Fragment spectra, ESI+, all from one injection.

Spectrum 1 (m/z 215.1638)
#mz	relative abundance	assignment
55.055	23.4	C4H7+
67.055	29.9	C5H7+
69.071	27.0	C5H9+
69.911	11.5
71.050	15.9	C4H7O+
79.055	15.3	C6H7+
81.070	80.7	C6H9+
83.086	22.1	C6H11+
85.065	21.3	C5H9O+
91.055	20.4	C7H7+
93.070	19.1	C7H9+
95.086	100.0	C7H11+
97.065	23.5	C6H9O+
97.102	11.0	C7H13+
99.081	8.6	C6H11O+
105.070	23.8	C8H9+
107.086	8.8	C8H11+
109.101	9.0	C8H13+
119.086	42.4	C9H11+ loss of C3H12O3
121.101	13.3	C9H13+ loss of C3H10O3
133.101	23.9	C10H13+ loss of C2H10O3
135.117	21.7	C10H15+ loss of C2H8O3
137.132	17.3	C10H17+ loss of C2H6O3
139.016	6.7
161.132	80.1	C12H17+ loss of 3 H2O
173.023	15.0
179.143	43.6	C12H19O+ loss of 2 H2O
197.154	17.9	C12H21O2+ loss of H2O
ID: Likely formula C12H22O3 ([M+H]+, ion C12H23O3+). Energy setting: 27.5.

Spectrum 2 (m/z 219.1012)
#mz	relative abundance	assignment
53.039	1.4
57.071	5.3	C4H9+
65.039	1.6
67.055	1.5
79.055	10.6	C6H7+
81.034	0.8
83.013	0.8
89.039	0.9
91.055	1.8
95.050	4.6	C6H7O+
99.008	2.3
107.049	8.0	C7H7O+
109.029	2.9	C6H5O2+
117.034	1.2
135.044	38.0	C8H7O2+ loss of C5H8O
149.060	1.3
151.039	1.5
161.060	1.4
163.039	58.1	C9H7O3+ loss of C4H8
164.042	1.0
173.096	1.1
177.054	9.3	C10H9O3+ loss of C3H6
177.090	1.5
181.049	68.5
182.053	1.1
201.091	2.9	C13H13O2+ loss of H2O
204.065	2.3
219.101	100.0	C13H15O3+ (precursor)
ID: The ion is C13H15O3+. Energy setting: 27.5.

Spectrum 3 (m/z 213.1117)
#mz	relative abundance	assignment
55.055	2.5
67.055	3.1
71.050	3.0
79.055	8.5	C6H7+
81.070	3.7
83.050	2.6
91.055	4.9	C7H7+
93.070	2.8
95.050	3.4
97.065	3.9
103.054	6.8	C8H7+
105.070	6.3	C8H9+
107.049	53.6	C7H7O+
107.086	3.3
115.055	3.2
117.070	2.2
123.044	5.5	C7H7O2+ loss of C4H10O2
124.052	3.2
135.080	15.7	C9H11O+ loss of C2H6O3
139.039	2.2
163.075	29.9	C10H11O2+ loss of CH6O2
167.070	100.0	C9H11O3+ loss of C2H6O
180.078	2.9
185.100	4.2
195.065	2.8
195.101	19.6	C11H15O3+ loss of H2O
195.138	2.6
213.112	4.8	C11H17O4+ (precursor)
ID: [M+H]+ of C11H16O4; best candidate, uncertain: 4-(3-hydroxypropyl)-2,6-dimethoxyphenol, COc1cc(CCCO)cc(OC)c1O. Likely class: Phenols. Energy setting: 27.5.
Chance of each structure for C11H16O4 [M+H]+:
  4-(3-hydroxypropyl)-2,6-dimethoxyphenol, COc1cc(CCCO)cc(OC)c1O (0.66)
  not listed (0.34)

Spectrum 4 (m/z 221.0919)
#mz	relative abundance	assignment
56.965	2.6
82.029	1.7
94.065	4.6	C6H8N+
98.976	2.6
116.986	1.0
120.081	1.0
130.065	82.9	C9H8N+ loss of C2H5NO3
131.069	1.5
132.044	43.1	C8H6NO+ loss of C3H7NO2
148.076	3.3
157.076	61.1	C10H9N2+ loss of CH2O2 + H2O
158.060	82.2	C10H8NO+ loss of CH5NO2
159.063	1.3
159.091	1.1
175.086	100.0	C10H11N2O+ loss of CH2O2
176.070	1.5
185.072	1.6
186.055	2.0
203.081	39.5	C11H11N2O2+ loss of H2O
204.065	4.8	C11H10NO3+ loss of NH3
221.092	20.5	C11H13N2O3+ (precursor)
ID: [M+H]+ of C11H12N2O3; best candidate, uncertain: Oxindolylalanine, NC(CC1C(=O)Nc2ccccc21)C(=O)O. Likely class: Indoles and derivatives. Energy setting: 27.5.
Chance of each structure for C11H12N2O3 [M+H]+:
  Oxindolylalanine, NC(CC1C(=O)Nc2ccccc21)C(=O)O (0.63)
  O=C(O)C1CC2c3ccccc3NOC2N1 (0.04)
  2-(3-amino-2-oxo-3,4-dihydro-1H-quinolin-4-yl)acetic acid, NC1C(=O)Nc2ccccc2C1CC(=O)O (0.04)
  O=C(O)C1CC2(O)c3ccccc3NC2N1 (0.03)
  not listed (0.26)

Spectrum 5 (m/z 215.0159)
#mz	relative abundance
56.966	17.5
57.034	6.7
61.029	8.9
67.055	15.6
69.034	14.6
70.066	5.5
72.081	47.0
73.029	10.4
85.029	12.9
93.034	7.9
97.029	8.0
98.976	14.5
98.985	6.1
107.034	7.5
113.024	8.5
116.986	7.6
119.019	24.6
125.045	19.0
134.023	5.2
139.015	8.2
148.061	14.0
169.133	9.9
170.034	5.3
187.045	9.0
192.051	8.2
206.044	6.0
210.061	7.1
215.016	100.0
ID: By mass alone: 113.024 C5H5O3+, 85.029 C4H5O2+, 61.029 C2H5O2+, 57.034 C3H5O+. Formula: undetermined. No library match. Energy setting: 27.5.

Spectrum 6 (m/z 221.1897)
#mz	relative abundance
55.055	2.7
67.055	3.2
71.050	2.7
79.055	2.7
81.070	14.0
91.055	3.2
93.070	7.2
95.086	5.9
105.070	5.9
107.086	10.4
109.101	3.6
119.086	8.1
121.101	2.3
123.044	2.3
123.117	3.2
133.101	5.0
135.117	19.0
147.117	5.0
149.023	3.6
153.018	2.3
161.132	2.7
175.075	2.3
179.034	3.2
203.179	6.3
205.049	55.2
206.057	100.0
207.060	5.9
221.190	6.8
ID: The ion is C15H25O+. Energy setting: 27.5.

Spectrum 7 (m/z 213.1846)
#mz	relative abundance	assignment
55.055	30.2	C4H7+
57.071	11.7	C4H9+
67.055	18.6	C5H7+
69.071	34.0	C5H9+
79.055	17.6	C6H7+
81.070	54.5	C6H9+
83.086	30.5	C6H11+
85.065	11.2	C5H9O+
93.070	45.0	C7H9+
95.086	81.9	C7H11+
97.102	13.3	C7H13+
100.112	14.3
107.086	57.0	C8H11+
109.101	33.6	C8H13+
111.080	7.9	C7H11O+
121.101	77.0
123.117	14.0	C9H15+ loss of C4H10O2
135.117	25.9	C10H15+ loss of C3H10O2
137.132	12.6	C10H17+ loss of C3H8O2
139.112	9.6	C9H15O+ loss of C4H10O
141.115	11.6
149.132	7.9	C11H17+ loss of C2H8O2
165.164	7.8	C12H21+ loss of CH4O2
167.070	7.9
177.164	100.0	C13H21+ loss of 2 H2O
185.100	13.5
195.175	17.2	C13H23O+ loss of H2O
199.181	8.2
ID: Likely formula C13H24O2 ([M+H]+, ion C13H25O2+). Energy setting: 27.5.

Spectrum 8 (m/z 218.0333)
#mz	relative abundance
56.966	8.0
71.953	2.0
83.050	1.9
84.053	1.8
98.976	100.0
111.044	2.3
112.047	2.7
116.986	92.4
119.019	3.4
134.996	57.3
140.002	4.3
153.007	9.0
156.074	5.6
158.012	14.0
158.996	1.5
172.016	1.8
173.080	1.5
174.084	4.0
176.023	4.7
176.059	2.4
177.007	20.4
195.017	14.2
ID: Reads as calcium adduct ion (CaC6H12NO5+). Energy setting: 27.5.

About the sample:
Organism listed for the study: Hypericum longistylum
Mass spectrometer: Q Exactive
Study: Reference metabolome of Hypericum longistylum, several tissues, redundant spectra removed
